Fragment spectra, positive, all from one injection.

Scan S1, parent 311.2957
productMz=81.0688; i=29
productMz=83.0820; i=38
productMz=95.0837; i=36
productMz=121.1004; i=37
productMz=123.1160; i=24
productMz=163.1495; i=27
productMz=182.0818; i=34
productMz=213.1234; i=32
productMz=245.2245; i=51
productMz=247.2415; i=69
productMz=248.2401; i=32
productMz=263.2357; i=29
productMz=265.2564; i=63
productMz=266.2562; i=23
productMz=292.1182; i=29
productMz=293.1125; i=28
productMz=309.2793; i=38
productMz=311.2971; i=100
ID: No annotation. RT = 1.2 min

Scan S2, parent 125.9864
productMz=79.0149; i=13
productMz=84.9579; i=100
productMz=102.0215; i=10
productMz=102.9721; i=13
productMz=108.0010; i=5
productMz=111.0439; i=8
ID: Likely calcium adduct ion: CaC3H4NO2+. Estimated probability 0.65. RT = 1.2 min

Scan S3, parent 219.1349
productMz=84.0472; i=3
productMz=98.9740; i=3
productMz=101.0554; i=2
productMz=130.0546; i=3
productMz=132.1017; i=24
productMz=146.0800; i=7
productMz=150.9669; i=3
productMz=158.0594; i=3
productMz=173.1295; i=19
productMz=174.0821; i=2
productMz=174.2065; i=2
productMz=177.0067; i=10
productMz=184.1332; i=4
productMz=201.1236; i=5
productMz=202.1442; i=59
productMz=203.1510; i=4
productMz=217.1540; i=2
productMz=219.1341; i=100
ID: Best ion formula, uncertain: C9H19N2O4+. RT = 1.3 min

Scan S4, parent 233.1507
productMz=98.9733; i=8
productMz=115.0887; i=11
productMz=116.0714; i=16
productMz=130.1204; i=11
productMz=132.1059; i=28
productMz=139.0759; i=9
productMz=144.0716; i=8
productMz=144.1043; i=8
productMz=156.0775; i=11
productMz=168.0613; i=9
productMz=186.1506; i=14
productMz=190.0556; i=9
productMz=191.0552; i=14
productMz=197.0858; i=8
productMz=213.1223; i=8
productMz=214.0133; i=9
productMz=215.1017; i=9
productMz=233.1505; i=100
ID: Composition C10H21N2O4+; not identified further. A better scan would help confirm this. RT = 1.3 min

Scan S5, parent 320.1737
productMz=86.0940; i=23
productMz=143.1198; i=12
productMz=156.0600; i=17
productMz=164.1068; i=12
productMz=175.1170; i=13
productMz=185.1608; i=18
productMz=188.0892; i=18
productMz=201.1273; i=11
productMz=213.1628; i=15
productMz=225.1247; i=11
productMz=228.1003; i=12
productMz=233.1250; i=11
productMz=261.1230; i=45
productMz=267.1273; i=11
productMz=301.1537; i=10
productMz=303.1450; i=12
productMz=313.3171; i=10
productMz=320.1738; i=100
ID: Losses from the precursor: NH3 to 303.1450. RT = 1.3 min

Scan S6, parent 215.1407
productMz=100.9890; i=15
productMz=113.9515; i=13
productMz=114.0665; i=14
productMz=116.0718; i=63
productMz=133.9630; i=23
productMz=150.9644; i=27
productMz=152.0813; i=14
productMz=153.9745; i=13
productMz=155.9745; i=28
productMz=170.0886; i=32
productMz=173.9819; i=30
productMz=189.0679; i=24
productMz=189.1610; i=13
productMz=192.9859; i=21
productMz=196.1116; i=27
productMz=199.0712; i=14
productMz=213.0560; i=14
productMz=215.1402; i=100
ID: Best ion formula, uncertain: C10H19N2O3+. A better scan would help confirm this. Much of the strong signal is not assigned to this ion. RT = 1.3 min

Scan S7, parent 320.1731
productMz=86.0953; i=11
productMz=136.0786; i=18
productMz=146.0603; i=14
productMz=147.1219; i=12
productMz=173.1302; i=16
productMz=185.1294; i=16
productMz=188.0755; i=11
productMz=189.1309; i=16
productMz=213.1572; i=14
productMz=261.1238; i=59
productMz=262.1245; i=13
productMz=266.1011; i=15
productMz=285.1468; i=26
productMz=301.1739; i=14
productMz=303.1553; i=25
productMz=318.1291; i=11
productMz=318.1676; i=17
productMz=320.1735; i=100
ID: Best ion formula, uncertain: C15H22N5O3+. The call may need more than this one scan. RT = 1.3 min

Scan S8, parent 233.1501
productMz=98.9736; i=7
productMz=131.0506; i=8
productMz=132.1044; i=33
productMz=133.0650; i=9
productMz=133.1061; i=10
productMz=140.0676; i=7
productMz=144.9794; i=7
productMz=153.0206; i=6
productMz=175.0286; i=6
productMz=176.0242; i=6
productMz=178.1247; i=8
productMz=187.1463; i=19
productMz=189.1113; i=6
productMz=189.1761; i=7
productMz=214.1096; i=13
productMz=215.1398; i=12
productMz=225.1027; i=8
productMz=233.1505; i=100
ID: Composition C10H21N2O4+; not identified further. A better scan would help confirm this. RT = 1.3 min

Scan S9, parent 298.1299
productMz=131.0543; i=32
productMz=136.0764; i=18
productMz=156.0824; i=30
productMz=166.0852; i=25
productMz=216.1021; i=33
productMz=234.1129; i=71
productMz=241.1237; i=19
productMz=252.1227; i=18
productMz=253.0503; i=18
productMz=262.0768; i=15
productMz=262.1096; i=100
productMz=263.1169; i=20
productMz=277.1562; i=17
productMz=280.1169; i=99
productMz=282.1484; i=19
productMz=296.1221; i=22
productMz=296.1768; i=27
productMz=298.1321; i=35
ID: Composition C14H20NO6+; not identified further. RT = 1.3 min

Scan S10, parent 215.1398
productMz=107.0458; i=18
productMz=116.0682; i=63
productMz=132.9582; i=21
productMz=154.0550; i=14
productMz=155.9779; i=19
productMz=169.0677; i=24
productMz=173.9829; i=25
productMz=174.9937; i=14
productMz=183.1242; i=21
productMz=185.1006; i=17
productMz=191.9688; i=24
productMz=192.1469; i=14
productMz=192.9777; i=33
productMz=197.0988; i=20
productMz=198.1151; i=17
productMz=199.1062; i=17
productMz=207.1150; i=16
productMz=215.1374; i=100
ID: Composition C10H19N2O3+; not identified further. A better scan would help confirm this. Much of the strong signal is not assigned to this ion. RT = 1.3 min

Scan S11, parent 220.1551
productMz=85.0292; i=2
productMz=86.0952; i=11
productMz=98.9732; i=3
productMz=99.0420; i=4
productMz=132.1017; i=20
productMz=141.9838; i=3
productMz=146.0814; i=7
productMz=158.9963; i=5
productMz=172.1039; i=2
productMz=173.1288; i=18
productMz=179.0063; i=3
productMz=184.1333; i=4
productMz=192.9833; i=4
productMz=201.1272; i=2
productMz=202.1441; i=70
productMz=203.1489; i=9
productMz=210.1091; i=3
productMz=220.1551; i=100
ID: [M+H]+ of C10H21NO4; best candidate, uncertain: Miglustat, CCCCN1CC(O)C(O)C(O)C1CO. Estimated probability 0.58. RT = 1.3 min.
Annotated peaks: 132.1017 C6H14NO2+ (C4H8O2 lost); 146.0814 C6H12NO3+ (C4H10O lost); 184.1333 C10H18NO2+ (2 H2O lost); 202.1441 C10H20NO3+ (H2O lost); 220.1551 C10H22NO4+ (precursor)
Candidates for C10H21NO4 [M+H]+, with the chance of each: Miglustat, CCCCN1CC(O)C(O)C(O)C1CO, p=0.58; 2-butyl-6-(hydroxymethyl)piperidine-3,4,5-triol, CCCCC1NC(CO)C(O)C(O)C1O, p=0.08; 1-butyl-2,5-bis(hydroxymethyl)pyrrolidine-3,4-diol, CCCCN1C(CO)C(O)C(O)C1CO, p=0.05; other, p=0.29

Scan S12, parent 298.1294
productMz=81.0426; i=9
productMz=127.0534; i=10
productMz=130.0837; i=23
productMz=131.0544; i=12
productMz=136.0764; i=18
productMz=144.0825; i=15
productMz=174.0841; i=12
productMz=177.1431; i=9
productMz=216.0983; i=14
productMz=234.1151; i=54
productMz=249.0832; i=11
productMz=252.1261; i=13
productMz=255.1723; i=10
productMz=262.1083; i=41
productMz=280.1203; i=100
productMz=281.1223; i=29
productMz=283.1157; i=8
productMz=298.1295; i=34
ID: Best ion formula, uncertain: C14H20NO6+. RT = 1.3 min

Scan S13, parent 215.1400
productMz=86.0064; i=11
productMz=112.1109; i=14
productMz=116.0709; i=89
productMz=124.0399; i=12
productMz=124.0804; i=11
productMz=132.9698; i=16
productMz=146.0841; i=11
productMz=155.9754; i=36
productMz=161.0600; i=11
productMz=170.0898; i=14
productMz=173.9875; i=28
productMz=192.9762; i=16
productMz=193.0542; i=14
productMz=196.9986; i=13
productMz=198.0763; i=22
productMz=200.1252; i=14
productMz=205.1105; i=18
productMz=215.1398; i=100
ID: Best ion formula, uncertain: C10H19N2O3+. A better scan would help confirm this. Much of the strong signal is not assigned to this ion. RT = 1.3 min

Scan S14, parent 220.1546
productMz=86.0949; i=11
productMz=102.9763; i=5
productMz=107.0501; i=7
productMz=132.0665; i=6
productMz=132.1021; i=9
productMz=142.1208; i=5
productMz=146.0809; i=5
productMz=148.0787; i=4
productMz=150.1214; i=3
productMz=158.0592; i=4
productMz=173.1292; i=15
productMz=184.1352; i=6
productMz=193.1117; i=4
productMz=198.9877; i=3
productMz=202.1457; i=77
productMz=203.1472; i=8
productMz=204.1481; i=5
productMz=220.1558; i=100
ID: Fragments with one fitting formula: 146.0809 C6H12NO3+, 132.1021 C6H14NO2+. RT = 1.4 min

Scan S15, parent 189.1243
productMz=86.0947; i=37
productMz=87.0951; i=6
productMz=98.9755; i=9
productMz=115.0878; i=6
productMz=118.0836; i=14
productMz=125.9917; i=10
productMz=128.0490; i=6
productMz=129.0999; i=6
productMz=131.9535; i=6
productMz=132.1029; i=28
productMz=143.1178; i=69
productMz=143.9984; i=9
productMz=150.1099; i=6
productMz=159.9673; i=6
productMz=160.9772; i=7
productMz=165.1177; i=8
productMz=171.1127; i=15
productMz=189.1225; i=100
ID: C8H17N2O3+; most likely C8H16N2O3 as [M+H]+. No structure assigned. RT = 1.4 min

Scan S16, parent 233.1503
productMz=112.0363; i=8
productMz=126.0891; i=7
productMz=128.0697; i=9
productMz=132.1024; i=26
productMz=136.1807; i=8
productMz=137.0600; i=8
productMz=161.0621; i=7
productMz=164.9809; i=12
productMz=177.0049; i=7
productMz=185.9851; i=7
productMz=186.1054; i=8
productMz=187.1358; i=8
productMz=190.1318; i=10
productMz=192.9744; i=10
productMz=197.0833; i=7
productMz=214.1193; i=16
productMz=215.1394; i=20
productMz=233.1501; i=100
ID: Best ion formula, uncertain: C10H21N2O4+. RT = 1.4 min

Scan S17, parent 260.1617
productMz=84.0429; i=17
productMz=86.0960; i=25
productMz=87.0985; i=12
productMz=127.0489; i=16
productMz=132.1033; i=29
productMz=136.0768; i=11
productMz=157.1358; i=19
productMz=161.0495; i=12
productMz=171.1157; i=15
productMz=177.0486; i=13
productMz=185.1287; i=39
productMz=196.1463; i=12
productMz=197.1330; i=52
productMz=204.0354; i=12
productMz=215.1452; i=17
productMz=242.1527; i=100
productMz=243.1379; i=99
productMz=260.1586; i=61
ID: Best ion formula, uncertain: C11H22N3O4+. RT = 1.4 min

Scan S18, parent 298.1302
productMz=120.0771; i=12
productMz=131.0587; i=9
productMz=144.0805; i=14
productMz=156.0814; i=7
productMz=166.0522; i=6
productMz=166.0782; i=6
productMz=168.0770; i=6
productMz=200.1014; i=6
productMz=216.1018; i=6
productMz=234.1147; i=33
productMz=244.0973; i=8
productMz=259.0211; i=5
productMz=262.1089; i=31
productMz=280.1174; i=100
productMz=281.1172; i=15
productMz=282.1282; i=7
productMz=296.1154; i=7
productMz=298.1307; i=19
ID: C14H20NO6+; most likely C14H19NO6 as [M+H]+. No structure assigned. Likely class: Carboxylic acids and derivatives. Estimated probability 0.89. RT = 1.4 min.
Annotated peaks: 144.0805 C10H10N+ (C4H10O6 lost); 156.0814 C11H10N+ (C3H10O6 lost); 216.1018 C13H14NO2+ (CH6O4 lost); 244.0973 C14H14NO3+ (3 H2O lost); 280.1174 C14H18NO5+ (H2O lost); 298.1307 C14H20NO6+ (precursor)
Candidates for C14H19NO6 [M+H]+, with the chance of each: O=C(O)C(Cc1ccccc1)NCC1(O)OCC(O)C1O, p=0.24; O=C(O)C(Cc1ccccc1)NCC(=O)C(O)C(O)CO, p=0.19; other, p=0.57

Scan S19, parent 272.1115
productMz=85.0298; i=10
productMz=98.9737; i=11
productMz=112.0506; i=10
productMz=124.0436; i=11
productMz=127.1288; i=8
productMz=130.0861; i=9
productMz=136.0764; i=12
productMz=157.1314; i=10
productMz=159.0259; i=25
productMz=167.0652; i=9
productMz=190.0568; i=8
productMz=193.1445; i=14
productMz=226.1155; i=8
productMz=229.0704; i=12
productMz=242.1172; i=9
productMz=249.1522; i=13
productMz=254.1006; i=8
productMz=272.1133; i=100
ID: Losses from the precursor: H2O to 254.1006. Fragments with one fitting formula: 136.0764 C8H10NO+. Often a marker: 136.0764 (tyrosine immonium); isomers are possible. RT = 1.4 min

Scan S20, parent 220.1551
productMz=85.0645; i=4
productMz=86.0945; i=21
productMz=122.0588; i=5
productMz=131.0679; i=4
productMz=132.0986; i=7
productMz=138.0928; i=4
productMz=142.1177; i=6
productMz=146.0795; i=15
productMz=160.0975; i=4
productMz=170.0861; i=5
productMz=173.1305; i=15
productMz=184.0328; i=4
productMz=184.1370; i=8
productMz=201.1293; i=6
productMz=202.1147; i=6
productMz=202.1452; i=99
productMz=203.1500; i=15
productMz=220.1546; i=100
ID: Composition C10H22NO4+; not identified further. RT = 1.4 min

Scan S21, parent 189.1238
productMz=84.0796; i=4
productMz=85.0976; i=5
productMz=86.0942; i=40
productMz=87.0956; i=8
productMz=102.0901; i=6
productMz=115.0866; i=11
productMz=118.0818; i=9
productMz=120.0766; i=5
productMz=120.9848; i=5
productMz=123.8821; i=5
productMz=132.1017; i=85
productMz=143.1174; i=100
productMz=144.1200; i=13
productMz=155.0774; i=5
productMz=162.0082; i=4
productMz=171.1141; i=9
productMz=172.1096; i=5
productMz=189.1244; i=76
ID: C8H17N2O3+; most likely C8H16N2O3 as [M+H]+. No structure assigned. A better scan would help confirm this. Estimated probability 0.92. RT = 1.4 min.
Annotated peaks: 115.0866 C5H11N2O+ (C3H6O2 lost); 132.1017 C6H14NO2+ (C2H3NO lost); 143.1174 C7H15N2O+ (CH2O2 lost); 189.1244 C8H17N2O3+ (precursor)
Candidates for C8H16N2O3 [M+H]+, with the chance of each: Gly-Leu, CC(C)CC(NC(=O)CN)C(=O)O, p=0.32; Gly-Ile, CCC(C)C(NC(=O)CN)C(=O)O, p=0.12; 3-methyl-2-(methylcarbamoylamino)pentanoic acid, CCC(C)C(NC(=O)NC)C(=O)O, p=0.04; other, p=0.52

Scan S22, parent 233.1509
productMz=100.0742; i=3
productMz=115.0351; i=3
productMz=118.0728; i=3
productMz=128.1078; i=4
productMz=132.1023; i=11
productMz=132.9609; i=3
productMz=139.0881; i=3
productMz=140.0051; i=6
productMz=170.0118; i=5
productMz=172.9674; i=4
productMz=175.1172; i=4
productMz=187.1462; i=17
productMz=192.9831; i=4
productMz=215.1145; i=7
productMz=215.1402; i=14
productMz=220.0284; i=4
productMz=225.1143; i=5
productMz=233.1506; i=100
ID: Composition C10H21N2O4+; not identified further. A better scan would help confirm this. RT = 1.4 min

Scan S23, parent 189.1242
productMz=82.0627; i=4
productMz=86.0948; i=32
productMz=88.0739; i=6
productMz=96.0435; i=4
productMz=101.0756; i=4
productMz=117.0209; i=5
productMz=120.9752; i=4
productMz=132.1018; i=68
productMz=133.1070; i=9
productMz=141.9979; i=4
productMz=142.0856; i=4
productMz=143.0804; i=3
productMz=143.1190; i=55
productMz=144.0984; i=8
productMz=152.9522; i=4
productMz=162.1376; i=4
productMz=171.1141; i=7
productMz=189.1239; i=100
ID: Composition C8H17N2O3+; not identified further. A better scan would help confirm this. RT = 1.4 min

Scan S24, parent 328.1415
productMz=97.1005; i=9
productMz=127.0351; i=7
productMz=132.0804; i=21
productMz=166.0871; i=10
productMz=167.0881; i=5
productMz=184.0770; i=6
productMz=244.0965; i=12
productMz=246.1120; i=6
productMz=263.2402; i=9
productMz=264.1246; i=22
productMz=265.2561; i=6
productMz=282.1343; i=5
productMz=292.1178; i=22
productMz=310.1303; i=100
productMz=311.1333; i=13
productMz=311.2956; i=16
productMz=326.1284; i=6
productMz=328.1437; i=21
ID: Composition C15H22NO7+; not identified further. A better scan would help confirm this. RT = 1.4 min

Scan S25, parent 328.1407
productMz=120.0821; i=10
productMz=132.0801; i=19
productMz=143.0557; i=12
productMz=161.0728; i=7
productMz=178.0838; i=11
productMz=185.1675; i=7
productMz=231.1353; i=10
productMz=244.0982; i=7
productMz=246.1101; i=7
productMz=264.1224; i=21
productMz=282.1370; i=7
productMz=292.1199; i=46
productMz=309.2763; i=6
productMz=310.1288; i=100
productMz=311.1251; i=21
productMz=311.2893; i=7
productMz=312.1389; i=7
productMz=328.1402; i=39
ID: Best ion formula, uncertain: C15H22NO7+. Estimated probability 0.82. RT = 1.4 min.
Annotated peaks: 132.0801 C9H10N+ (C6H12O7 lost); 264.1224 C14H18NO4+ (CH2O2 + H2O lost); 310.1288 C15H20NO6+ (H2O lost); 328.1402 C15H22NO7+ (precursor)

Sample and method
Source: Mus musculus
Instrument: maXis
Preparation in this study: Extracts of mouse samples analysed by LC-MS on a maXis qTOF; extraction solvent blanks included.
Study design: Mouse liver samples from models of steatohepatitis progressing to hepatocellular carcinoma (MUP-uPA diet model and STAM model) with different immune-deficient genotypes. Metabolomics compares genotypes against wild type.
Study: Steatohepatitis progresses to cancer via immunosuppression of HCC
Tags: HCC, NAFLD, NASH
